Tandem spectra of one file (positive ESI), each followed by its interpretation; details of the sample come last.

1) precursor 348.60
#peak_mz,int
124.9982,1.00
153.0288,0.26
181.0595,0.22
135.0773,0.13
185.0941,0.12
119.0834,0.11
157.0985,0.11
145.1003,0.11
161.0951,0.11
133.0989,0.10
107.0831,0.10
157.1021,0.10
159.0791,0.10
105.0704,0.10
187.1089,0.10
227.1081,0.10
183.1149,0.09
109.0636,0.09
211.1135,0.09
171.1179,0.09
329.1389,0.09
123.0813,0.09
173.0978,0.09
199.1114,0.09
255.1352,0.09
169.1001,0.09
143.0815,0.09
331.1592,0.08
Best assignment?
By mass alone: 105.0704 C8H9+. Retention 18.7 min.

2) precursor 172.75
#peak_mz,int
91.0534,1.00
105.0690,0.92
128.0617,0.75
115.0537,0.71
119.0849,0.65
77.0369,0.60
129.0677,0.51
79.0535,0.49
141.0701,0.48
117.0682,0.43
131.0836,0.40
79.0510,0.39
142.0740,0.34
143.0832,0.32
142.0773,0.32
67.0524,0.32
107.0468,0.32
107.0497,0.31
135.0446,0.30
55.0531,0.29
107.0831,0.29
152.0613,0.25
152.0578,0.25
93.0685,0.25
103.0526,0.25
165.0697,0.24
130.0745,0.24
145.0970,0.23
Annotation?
Unassigned. Retention 18.7 min.

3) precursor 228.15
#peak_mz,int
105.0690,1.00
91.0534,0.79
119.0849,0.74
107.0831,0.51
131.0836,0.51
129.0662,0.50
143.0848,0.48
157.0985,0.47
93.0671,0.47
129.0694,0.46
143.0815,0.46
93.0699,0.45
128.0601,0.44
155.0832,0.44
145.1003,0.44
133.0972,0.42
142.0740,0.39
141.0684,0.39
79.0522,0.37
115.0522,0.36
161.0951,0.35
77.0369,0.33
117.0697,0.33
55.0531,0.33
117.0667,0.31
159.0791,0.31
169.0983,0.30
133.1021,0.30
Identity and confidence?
By mass alone: 117.0697 C9H9+, 93.0699 C7H9+. Retention 18.7 min.

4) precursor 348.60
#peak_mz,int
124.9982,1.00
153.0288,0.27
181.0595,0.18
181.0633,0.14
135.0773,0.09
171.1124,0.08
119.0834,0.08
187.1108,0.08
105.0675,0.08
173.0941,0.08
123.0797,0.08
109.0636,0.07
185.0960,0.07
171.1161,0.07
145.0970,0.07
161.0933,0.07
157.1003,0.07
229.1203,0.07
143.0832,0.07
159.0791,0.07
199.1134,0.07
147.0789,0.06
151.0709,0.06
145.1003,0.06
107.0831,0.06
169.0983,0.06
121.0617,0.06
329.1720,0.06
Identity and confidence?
No confident match or formula. Retention 18.7 min.

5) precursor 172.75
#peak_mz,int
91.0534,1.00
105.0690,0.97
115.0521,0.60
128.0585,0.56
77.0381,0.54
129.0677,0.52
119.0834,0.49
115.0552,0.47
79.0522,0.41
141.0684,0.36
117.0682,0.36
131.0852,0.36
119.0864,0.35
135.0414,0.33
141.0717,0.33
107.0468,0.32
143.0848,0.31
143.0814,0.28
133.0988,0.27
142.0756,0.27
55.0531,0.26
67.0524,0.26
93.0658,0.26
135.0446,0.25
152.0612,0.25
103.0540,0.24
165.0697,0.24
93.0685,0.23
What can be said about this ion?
No annotation. Retention 18.7 min.

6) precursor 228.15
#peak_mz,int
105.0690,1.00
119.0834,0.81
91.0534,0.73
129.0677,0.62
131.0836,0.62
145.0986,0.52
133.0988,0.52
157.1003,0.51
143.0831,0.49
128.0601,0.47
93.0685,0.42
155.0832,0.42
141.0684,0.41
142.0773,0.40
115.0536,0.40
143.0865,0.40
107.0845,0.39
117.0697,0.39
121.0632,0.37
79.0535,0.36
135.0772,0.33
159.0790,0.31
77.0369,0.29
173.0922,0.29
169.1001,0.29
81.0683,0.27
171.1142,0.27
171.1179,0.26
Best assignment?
By mass alone: 117.0697 C9H9+. Retention 18.7 min.

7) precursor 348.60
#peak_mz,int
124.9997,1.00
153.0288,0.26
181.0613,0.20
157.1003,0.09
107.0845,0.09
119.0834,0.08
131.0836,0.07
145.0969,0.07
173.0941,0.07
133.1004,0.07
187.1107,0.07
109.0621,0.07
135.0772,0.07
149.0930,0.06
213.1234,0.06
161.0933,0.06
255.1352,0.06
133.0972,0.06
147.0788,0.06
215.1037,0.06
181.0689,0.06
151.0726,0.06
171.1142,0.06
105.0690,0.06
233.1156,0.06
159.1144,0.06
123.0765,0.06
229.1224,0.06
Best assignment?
Unknown. Retention 18.7 min.

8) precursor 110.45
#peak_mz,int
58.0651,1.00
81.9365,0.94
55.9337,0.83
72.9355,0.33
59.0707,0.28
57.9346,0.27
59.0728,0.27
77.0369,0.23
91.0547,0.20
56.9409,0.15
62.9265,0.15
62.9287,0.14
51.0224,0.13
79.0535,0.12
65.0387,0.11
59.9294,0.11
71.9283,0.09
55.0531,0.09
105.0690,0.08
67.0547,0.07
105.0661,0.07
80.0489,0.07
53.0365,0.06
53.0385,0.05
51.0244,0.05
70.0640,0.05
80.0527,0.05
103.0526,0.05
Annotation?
Unassigned. Retention 18.7 min.

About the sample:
Source given for the study: Water
Sample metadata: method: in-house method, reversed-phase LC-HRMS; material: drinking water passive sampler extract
